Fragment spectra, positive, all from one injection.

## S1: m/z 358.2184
strong (>30%): 313.1605 [C23H21O+]
medium (5-30%): 235.1132 [C17H15O+] 358.2188 [precursor]
Best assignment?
Tentative composition C25H28NO+. RT 316 s.

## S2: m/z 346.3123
strong (>30%): 254.2496 [C16H32NO+] 91.0548 [C7H7+]
medium (5-30%): 298.3119
weak (<5%): 254.2164 122.0818 211.2090
Which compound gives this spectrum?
Ion C23H40NO+, likely [M]+ of C23H40NO; structure open. RT 447 s.
Chance of each structure for C23H40NO [M]+: 0.06 CC(=O)CCCCCCCCCCCC[N+](C)(C)Cc1ccccc1 | 0.04 CCCCCCCCCCCC(=O)CC[N+](C)(C)Cc1ccccc1 (in silico) | 0.03 CCCCCCCCC(=O)CCCCC[N+](C)(C)Cc1ccccc1 (in silico) | 0.87 other

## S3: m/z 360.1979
strong (>30%): 315.1395 [C22H19O2+] 237.0921 [C16H13O2+]
medium (5-30%): 360.2023
Which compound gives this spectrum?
Tentative composition C24H26NO2+. RT 324 s.

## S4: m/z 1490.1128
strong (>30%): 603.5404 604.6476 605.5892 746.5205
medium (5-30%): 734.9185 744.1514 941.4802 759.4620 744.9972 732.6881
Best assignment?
Tentative composition C83H159O17P2+. Some main peaks are unassigned, so the spectrum may be mixed. RT 1274 s.

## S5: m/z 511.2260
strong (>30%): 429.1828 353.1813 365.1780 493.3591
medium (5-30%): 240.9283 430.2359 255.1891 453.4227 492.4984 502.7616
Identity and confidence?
Tentative formulas, best first: C21H40N2O8PS+ 0.21. RT 385 s.

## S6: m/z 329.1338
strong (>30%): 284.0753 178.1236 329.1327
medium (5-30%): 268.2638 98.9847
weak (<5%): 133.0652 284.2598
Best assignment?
Mass differences fit C2H7N to 284.0753. Tentative formulas, best first: C18H21N2O2S+ 0.27. RT 264 s.

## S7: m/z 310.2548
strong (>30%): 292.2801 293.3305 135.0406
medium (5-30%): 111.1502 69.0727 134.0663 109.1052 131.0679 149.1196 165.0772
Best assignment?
No confident match or formula. RT 645 s.

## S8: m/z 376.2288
strong (>30%): 209.1910 313.1605 [C23H21O+]
medium (5-30%): 91.0546 [C7H7+] 97.0649 [C6H9O+] 235.1123 [C17H15O+] 376.2249 [precursor] 284.2610 142.1779 214.1590 284.2914
Best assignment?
Tentative composition C25H30NO2+. RT 318 s.

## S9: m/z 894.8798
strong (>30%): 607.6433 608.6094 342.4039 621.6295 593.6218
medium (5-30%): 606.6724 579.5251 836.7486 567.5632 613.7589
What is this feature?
Tentative composition C57H114NO5+. What was isolated is the M+2 isotope of that ion. RT 1797 s.

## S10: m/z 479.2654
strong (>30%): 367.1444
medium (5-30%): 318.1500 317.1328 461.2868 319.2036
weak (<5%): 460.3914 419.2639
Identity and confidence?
No confident match or formula. RT 439 s.

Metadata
Organism or sample type: Homo sapiens
Mass spectrometer: LTQ Orbitrap Velos
Material: cells
Strain: HEK293T
Treatment: GFP plasmid
Time: 48 h
Title: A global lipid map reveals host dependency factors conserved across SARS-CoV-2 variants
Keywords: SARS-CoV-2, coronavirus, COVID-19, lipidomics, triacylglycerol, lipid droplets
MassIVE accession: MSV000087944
